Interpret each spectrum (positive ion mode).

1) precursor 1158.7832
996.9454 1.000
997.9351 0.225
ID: Ion formula probably C60H113NNaO18+. This scan alone may not settle the call. Retention 61.5 min.

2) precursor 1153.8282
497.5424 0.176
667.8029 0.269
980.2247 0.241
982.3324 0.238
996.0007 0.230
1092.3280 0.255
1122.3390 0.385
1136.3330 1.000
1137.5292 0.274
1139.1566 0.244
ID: Ion formula probably C60H117N2O18+. Another ion of the same compound would help confirm this. Retention 61.5 min.

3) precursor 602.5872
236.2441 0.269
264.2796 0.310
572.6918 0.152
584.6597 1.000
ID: Composition C40H76NO2+; not identified further. This scan alone may not settle the call. Much of the strong signal is not assigned to this ion. Retention 61.5 min.

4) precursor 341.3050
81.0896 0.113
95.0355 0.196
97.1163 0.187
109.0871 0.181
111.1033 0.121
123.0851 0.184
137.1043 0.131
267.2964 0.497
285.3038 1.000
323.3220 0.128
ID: Ion formula probably C21H41O3+. This scan alone may not settle the call. Retention 61.6 min.

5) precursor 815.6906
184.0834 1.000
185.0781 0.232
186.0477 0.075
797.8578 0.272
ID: Tentatively the lipid SM 42:2;O2 (C47H93N2O6P, [M+H]+). The selected precursor is its M+2 isotope peak. Confidence 0.56. Retention 61.6 min.

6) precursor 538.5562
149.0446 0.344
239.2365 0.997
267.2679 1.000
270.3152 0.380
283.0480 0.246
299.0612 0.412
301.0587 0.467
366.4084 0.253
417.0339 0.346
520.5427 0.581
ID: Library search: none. No confident formula. Retention 61.7 min.

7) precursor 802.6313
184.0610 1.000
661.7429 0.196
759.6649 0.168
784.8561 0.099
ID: Tentatively the lipid PE 40:1 (C45H88NO8P, [M+H]+). Confidence 0.51. Retention 61.8 min.
Peak formulas, by exact mass: 184.0610: C8H10NO4+

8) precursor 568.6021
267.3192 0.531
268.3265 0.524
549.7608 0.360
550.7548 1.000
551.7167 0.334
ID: Ion formula probably C37H78NO2+. Retention 61.8 min.

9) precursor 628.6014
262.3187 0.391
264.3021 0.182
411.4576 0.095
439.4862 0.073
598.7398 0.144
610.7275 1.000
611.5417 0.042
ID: Composition C42H78NO2+; not identified further. This scan alone may not settle the call. Much of the strong signal is not assigned to this ion. Retention 61.8 min.

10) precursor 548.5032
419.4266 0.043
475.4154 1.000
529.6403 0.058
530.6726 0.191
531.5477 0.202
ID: Ion formula probably C35H66NO3+. This scan alone may not settle the call. Confidence 0.77. Retention 61.9 min.
Peak formulas, by exact mass: 475.4154: C31H55O3+ (loss of C4H11N); 419.4266: C29H55O+ (loss of C6H11NO2)

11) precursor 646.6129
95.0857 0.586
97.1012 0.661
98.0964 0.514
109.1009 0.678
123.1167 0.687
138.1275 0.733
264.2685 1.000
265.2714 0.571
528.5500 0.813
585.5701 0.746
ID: Ion formula probably C42H80NO3+. This scan alone may not settle the call. Confidence 0.76. Retention 61.9 min.
Peak formulas, by exact mass: 528.5500: C37H70N+ (loss of C5H10O3); 264.2685: C18H34N+; 123.1167: C9H15+; 109.1009: C8H13+; 97.1012: C7H13+; 95.0857: C7H11+

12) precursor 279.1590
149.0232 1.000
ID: [M+H]+ of C16H22O4; a weak lead is Dibutyl phthalate, CCCCOC(=O)c1ccccc1C(=O)OCCCC or something close to it. Class: Benzene and substituted derivatives. Confidence 0.52. Retention 62.0 min.
Peak formulas, by exact mass: 149.0232: C8H5O3+ (loss of C8H18O)
Candidates for C16H22O4 [M+H]+, with the chance of each: Dibutyl phthalate, CCCCOC(=O)c1ccccc1C(=O)OCCCC (0.52); Diisobutyl phthalate, CC(C)COC(=O)c1ccccc1C(=O)OCC(C)C (0.07); MEHP, CCCCC(CC)COC(=O)c1ccccc1C(=O)O (0.05); other (0.36)

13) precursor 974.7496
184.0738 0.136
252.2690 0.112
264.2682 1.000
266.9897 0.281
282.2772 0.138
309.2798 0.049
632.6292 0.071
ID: Likely formula C54H103NO13 ([M+H]+, ion C54H104NO13+). Class: Sphingolipids. This scan alone may not settle the call. Confidence 0.92. Retention 62.0 min.
Peak formulas, by exact mass: 309.2798: C20H37O2+; 282.2772: C18H36NO+; 264.2682: C18H34N+; 252.2690: C17H34N+; 184.0738: C9H12O4+•

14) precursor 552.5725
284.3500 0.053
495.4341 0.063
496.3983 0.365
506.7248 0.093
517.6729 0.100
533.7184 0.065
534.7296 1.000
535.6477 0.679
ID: Ion formula probably C36H74NO2+. Retention 62.1 min.

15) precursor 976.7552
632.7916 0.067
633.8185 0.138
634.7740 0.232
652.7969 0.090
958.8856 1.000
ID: Ion formula probably C54H104NO13+. The selected precursor is its M+2 isotope peak. Retention 62.1 min.

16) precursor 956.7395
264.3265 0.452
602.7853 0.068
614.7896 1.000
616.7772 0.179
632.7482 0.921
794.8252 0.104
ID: Composition C54H102NO12+; not identified further. This scan alone may not settle the call. Much of the strong signal is not assigned to this ion. Retention 62.2 min.

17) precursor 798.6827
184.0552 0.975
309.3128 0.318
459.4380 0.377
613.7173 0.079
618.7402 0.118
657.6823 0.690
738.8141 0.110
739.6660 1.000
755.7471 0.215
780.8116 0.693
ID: Composition C47H92NO8+; not identified further. This scan alone may not settle the call. Retention 62.2 min.

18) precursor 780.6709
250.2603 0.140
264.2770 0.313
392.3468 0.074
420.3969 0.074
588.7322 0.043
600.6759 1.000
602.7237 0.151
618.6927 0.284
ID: Composition C47H90NO7+; not identified further. This scan alone may not settle the call. Retention 62.5 min.

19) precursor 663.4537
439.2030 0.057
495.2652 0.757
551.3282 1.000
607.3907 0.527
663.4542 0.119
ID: [M+H]+ of C42H63O4P; probably Tris(2,4-di-tert-butylphenyl)phosphate, CC(C)(C)c1ccc(OP(=O)(Oc2ccc(C(C)(C)C)cc2C(C)(C)C)Oc2ccc(C(C)(C)C)cc2C(C)(C)C)c(C(C)(C)C)c1 or a near isomer. Confidence 0.75. Retention 62.5 min.
Peak formulas, by exact mass: 663.4542: C42H64O4P+ (precursor); 607.3907: C38H56O4P+ (loss of C4H8); 551.3282: C34H48O4P+ (loss of C8H16); 495.2652: C30H40O4P+ (loss of C12H24); 439.2030: C26H32O4P+
Candidates for C42H63O4P [M+H]+, with the chance of each: Tris(2,4-di-tert-butylphenyl)phosphate, CC(C)(C)c1ccc(OP(=O)(Oc2ccc(C(C)(C)C)cc2C(C)(C)C)Oc2ccc(C(C)(C)C)cc2C(C)(C)C)c(C(C)(C)C)c1 (0.40); tris(3,5-ditert-butylphenyl) phosphate, CC(C)(C)c1cc(OP(=O)(Oc2cc(C(C)(C)C)cc(C(C)(C)C)c2)Oc2cc(C(C)(C)C)cc(C(C)(C)C)c2)cc(C(C)(C)C)c1 (0.04); other (0.56)

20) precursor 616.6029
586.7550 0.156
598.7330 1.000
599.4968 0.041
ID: Composition C41H78NO2+; not identified further. This scan alone may not settle the call. Much of the strong signal is not assigned to this ion. Retention 62.5 min.

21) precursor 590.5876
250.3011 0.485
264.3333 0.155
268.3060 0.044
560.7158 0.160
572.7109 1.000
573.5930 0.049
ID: Likely inorganic or metal-containing ion. Confidence 0.80. Retention 62.6 min.

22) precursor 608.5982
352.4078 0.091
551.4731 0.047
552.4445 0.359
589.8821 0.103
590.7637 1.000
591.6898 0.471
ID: Composition C39H78NO3+; not identified further. This scan alone may not settle the call. Retention 62.7 min.

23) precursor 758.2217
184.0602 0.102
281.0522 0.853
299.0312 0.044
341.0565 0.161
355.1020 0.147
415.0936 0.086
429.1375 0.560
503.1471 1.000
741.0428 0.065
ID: Likely siloxane background ion. This scan alone may not settle the call. Confidence 0.93. Retention 62.7 min.

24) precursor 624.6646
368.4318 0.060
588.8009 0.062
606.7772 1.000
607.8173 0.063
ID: Ion formula probably C41H86NO2+. Retention 62.8 min.

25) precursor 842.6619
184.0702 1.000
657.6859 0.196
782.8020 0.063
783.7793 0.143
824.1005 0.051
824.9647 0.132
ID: Composition C48H93NO8P+; not identified further. Retention 62.8 min.

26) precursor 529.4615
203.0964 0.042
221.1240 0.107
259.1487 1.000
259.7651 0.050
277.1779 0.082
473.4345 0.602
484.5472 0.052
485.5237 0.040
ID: Composition C35H61O3+; not identified further. This scan alone may not settle the call. Retention 62.8 min.

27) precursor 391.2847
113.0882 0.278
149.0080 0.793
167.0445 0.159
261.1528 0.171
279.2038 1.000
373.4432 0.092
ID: Ion formula probably C24H39O4+. Much of the strong signal is not assigned to this ion. Retention 62.9 min.

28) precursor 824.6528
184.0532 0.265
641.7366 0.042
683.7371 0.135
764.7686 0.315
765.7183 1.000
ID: Ion formula probably C48H91NO7P+. This scan alone may not settle the call. Much of the strong signal is not assigned to this ion. Retention 62.9 min.

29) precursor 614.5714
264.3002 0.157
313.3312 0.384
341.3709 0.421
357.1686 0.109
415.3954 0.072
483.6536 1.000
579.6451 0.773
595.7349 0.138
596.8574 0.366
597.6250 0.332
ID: Ion formula probably C37H76NO5+. This scan alone may not settle the call. Much of the strong signal is not assigned to this ion. Retention 62.9 min.

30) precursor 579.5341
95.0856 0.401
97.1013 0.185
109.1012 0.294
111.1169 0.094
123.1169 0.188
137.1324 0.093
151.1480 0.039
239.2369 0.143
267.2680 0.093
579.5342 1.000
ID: Ion formula probably C37H71O4+. Retention 62.9 min.
Peak formulas, by exact mass: 579.5342: C37H71O4+ (precursor); 267.2680: C18H35O+; 239.2369: C16H31O+; 151.1480: C11H19+; 137.1324: C10H17+; 123.1169: C9H15+; 111.1169: C8H15+; 109.1012: C8H13+; 97.1013: C7H13+; 95.0856: C7H11+

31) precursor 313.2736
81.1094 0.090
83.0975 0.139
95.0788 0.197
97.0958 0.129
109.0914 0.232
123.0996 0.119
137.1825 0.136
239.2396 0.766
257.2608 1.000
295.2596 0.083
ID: Ion formula probably C19H37O3+. Much of the strong signal is not assigned to this ion. Retention 63.1 min.

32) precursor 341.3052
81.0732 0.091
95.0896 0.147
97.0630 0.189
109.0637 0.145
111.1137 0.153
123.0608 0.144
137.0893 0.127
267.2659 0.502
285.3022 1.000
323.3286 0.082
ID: Ion formula probably C21H41O3+. Retention 63.1 min.

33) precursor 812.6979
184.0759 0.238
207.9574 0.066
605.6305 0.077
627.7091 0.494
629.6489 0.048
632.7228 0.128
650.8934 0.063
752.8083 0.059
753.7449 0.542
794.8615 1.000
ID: Composition C48H94NO8+; not identified further. This scan alone may not settle the call. Much of the strong signal is not assigned to this ion. Retention 63.1 min.

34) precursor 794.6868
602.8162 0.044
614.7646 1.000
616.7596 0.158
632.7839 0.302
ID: Composition C48H92NO7+; not identified further. This scan alone may not settle the call. Much of the strong signal is not assigned to this ion. Retention 63.1 min.

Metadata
Species: Homo sapiens
Instrument: LTQ Orbitrap Velos
Treatment: icMERS-CoV infection
Material: primary lung fibroblasts
Method: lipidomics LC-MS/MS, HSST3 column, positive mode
Time: 48 h
Study: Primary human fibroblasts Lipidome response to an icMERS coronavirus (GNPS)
